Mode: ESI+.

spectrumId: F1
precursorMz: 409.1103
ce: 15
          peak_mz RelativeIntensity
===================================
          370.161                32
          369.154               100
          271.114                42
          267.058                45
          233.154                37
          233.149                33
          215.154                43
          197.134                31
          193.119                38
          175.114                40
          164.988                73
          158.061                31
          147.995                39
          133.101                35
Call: Unknown. Observed at 271 s.

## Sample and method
MS platform: Waters SYNAPT G2-S
